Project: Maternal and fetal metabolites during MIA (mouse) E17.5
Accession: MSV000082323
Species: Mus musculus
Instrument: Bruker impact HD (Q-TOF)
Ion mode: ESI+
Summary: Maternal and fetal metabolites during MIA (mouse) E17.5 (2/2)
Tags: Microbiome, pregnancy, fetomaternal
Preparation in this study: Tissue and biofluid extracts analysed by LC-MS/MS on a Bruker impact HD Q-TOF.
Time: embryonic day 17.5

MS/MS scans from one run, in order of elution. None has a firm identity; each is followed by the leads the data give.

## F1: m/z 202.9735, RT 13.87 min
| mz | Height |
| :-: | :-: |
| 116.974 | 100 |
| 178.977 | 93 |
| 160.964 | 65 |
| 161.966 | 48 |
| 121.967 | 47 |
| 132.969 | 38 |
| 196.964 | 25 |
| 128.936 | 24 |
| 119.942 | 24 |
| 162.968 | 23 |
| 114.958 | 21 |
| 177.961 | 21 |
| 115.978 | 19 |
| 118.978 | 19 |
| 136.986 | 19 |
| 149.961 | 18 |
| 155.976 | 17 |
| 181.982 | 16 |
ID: Reads as inorganic or metal-containing ion. Estimated probability 0.65.

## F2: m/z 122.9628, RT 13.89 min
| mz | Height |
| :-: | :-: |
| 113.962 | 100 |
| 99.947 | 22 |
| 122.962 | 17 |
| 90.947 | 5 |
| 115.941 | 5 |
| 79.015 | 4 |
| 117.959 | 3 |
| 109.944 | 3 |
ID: Reads as inorganic or metal-containing ion. Estimated probability 0.80.

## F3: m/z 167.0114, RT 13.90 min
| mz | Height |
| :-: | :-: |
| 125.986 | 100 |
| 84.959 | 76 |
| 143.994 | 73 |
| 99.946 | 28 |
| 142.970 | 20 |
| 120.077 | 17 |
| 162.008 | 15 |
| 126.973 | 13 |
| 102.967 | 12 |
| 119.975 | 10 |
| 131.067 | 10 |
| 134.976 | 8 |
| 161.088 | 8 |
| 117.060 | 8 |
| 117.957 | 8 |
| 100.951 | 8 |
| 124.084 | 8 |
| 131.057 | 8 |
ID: Reads as inorganic or metal-containing ion. A better scan would help confirm this. Estimated probability 0.67.

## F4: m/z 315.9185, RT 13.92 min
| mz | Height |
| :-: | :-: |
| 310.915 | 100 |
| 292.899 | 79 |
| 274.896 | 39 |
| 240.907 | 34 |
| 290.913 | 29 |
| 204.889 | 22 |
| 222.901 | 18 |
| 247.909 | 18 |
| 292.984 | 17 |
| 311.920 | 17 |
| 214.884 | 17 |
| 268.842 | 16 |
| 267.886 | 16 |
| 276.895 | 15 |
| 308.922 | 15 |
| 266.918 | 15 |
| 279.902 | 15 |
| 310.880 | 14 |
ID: Reads as inorganic or metal-containing ion. Estimated probability 0.65.

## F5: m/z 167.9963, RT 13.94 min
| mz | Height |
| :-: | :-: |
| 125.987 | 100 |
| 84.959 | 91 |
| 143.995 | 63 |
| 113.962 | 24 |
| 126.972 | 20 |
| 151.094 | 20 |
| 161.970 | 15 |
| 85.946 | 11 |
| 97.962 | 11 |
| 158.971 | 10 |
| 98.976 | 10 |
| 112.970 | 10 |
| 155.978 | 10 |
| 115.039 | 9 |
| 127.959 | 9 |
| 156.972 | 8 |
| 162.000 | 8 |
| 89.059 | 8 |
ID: Reads as inorganic or metal-containing ion. Estimated probability 0.65.

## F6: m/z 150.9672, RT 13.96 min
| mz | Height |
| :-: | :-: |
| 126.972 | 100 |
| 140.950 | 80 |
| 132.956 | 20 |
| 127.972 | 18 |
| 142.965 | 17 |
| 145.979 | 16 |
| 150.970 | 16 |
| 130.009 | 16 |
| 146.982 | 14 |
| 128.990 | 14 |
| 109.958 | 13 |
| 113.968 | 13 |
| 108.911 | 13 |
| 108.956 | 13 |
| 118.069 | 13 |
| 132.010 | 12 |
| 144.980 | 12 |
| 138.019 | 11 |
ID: Reads as inorganic or metal-containing ion. Estimated probability 0.65.

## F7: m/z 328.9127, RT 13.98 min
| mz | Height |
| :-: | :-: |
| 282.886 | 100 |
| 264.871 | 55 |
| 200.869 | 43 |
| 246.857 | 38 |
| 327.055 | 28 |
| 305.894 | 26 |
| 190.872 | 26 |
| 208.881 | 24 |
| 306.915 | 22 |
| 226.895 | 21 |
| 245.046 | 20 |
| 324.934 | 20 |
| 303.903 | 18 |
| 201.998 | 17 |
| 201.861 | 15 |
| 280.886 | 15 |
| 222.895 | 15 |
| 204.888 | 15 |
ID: Reads as inorganic or metal-containing ion. Estimated probability 0.65.

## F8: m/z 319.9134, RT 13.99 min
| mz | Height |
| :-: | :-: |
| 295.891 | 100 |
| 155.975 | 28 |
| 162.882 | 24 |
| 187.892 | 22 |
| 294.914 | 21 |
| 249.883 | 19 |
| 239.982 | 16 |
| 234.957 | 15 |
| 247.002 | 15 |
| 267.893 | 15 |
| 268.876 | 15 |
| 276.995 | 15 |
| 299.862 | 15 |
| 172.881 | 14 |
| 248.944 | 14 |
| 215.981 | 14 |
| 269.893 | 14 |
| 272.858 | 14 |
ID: Reads as inorganic or metal-containing ion. Estimated probability 0.65.

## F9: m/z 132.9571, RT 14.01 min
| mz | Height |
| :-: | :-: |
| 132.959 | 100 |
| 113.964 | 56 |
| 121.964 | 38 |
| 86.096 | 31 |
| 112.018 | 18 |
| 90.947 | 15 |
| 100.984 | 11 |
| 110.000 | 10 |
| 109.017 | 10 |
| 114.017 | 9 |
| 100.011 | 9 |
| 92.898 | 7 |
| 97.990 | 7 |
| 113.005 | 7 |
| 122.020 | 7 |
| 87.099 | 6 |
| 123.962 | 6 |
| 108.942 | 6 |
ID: Likely iron adduct ion: FeC2H5O3+. A better scan would help confirm this. Estimated probability 0.91.

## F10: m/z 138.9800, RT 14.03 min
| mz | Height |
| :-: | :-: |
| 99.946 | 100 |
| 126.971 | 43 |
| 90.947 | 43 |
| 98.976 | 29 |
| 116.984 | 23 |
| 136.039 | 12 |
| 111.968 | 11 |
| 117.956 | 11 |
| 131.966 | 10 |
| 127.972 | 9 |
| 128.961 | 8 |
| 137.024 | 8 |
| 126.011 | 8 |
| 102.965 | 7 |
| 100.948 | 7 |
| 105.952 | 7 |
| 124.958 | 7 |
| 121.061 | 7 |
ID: Reads as inorganic or metal-containing ion. Estimated probability 0.65.

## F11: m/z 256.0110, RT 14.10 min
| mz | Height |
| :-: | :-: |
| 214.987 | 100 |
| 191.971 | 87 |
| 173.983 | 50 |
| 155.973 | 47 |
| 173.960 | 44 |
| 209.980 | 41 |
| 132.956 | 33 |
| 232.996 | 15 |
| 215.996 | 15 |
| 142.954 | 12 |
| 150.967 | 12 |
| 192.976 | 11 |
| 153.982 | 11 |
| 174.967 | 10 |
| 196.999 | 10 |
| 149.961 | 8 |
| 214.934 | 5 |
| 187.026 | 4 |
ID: Reads as inorganic or metal-containing ion. Estimated probability 0.80.

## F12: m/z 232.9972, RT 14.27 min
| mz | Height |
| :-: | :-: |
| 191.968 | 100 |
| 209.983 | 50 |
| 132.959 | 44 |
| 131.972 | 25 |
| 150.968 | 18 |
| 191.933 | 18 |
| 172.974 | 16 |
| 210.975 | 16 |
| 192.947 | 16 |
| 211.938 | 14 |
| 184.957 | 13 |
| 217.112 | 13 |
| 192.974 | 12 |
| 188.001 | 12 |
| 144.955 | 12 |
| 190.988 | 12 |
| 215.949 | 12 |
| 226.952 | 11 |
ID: Reads as inorganic or metal-containing ion. Estimated probability 0.65.

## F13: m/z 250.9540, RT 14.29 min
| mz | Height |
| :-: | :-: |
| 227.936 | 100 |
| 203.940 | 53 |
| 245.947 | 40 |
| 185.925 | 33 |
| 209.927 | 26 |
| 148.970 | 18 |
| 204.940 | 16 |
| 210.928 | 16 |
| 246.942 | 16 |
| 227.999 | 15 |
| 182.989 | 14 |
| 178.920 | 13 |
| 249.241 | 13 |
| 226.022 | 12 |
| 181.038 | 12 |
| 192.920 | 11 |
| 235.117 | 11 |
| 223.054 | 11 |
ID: Reads as inorganic or metal-containing ion. Estimated probability 0.65.

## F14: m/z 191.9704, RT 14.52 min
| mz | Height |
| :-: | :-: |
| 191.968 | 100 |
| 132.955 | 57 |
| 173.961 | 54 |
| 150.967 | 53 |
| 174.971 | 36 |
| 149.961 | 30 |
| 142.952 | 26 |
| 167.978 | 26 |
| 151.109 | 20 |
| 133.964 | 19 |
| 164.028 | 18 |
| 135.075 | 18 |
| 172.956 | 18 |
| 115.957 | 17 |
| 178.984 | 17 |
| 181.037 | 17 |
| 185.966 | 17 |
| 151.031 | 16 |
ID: Reads as inorganic or metal-containing ion. Estimated probability 0.65.

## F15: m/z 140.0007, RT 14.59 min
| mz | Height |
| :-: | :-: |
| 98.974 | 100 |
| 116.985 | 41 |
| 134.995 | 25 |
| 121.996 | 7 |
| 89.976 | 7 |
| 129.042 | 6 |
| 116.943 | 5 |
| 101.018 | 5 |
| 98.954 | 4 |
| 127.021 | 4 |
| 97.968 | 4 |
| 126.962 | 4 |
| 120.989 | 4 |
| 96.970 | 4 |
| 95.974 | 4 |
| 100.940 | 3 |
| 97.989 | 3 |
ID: Reads as inorganic or metal-containing ion. Estimated probability 0.80.

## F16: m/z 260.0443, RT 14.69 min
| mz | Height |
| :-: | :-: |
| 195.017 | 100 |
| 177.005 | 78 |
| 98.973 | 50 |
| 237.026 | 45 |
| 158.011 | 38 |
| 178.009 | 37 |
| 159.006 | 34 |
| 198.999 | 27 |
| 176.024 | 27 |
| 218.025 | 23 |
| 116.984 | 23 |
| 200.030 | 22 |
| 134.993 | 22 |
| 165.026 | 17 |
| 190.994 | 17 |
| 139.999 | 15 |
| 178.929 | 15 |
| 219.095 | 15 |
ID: Likely calcium adduct ion: CaC8H14NO6+. A better scan would help confirm this. Estimated probability 0.93.

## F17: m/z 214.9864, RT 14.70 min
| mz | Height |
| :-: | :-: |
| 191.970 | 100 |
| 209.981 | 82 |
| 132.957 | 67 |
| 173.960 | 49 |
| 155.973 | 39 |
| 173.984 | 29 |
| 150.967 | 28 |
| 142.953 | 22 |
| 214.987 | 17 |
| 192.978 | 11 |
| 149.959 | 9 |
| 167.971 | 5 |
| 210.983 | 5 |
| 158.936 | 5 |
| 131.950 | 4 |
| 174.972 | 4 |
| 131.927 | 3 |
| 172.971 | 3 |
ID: Reads as inorganic or metal-containing ion. Estimated probability 0.80.

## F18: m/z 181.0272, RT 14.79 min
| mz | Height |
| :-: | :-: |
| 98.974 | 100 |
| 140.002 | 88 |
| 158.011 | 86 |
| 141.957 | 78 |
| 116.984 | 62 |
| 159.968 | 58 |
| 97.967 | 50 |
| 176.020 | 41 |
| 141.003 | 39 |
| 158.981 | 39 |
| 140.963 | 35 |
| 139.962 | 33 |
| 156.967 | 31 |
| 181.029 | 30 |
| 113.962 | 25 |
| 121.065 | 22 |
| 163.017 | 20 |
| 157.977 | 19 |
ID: Ion formula probably C7H6ClN4+. Much of the strong signal is not assigned to this ion.

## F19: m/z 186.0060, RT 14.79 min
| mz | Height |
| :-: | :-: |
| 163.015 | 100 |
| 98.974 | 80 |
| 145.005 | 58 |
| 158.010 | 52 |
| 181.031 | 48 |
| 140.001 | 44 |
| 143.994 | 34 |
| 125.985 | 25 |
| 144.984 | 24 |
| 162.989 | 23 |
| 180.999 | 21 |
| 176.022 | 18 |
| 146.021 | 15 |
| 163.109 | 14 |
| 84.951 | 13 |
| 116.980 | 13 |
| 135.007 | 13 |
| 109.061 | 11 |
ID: Mass differences fit CO to 158.010, CH2O2 to 140.001, C2H4O2 to 125.985.

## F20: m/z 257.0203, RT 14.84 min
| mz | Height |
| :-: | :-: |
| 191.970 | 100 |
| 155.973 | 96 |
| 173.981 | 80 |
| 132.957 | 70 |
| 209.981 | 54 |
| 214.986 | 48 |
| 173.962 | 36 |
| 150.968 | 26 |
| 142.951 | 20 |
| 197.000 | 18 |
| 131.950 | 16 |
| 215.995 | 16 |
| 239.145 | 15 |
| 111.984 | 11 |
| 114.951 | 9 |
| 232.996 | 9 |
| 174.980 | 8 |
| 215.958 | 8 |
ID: Reads as inorganic or metal-containing ion. Estimated probability 0.80.

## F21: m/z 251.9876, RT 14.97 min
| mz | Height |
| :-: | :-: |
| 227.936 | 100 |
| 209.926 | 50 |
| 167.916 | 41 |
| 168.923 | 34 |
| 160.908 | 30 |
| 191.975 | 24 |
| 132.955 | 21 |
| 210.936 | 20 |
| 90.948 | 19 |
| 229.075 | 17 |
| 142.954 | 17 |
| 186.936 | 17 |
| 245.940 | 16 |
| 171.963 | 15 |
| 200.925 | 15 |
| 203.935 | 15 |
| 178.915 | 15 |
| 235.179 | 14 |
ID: Reads as inorganic or metal-containing ion. Estimated probability 0.65.

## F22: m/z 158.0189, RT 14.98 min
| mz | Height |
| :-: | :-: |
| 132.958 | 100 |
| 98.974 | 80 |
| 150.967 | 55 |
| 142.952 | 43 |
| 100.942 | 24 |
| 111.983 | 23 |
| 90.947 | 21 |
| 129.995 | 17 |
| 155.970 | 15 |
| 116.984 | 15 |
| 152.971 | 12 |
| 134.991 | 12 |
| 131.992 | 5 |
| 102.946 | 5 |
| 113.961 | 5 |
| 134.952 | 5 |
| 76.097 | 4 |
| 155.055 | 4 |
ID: Reads as inorganic or metal-containing ion. Estimated probability 0.80.

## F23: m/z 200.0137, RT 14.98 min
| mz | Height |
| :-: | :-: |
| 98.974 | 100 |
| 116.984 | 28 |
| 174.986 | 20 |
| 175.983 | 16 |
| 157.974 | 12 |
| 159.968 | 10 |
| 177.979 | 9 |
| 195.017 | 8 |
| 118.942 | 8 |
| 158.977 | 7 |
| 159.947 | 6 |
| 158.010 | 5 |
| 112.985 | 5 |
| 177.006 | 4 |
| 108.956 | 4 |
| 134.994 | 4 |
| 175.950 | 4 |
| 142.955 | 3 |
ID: Reads as inorganic or metal-containing ion. Estimated probability 0.80.

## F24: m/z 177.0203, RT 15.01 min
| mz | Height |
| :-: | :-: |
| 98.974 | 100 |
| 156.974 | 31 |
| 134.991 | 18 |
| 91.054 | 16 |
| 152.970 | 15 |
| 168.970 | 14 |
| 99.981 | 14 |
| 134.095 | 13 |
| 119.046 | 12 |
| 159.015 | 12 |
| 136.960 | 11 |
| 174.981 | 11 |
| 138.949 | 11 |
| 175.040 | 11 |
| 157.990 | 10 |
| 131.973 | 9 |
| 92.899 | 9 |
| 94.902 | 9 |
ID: Reads as inorganic or metal-containing ion. Estimated probability 0.65.

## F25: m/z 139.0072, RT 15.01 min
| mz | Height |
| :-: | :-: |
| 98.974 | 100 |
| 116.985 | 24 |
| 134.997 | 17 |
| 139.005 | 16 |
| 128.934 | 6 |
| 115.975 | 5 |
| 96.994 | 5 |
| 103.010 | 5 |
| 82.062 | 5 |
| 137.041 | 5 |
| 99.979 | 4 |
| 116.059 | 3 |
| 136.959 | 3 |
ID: Reads as inorganic or metal-containing ion. Estimated probability 0.80.
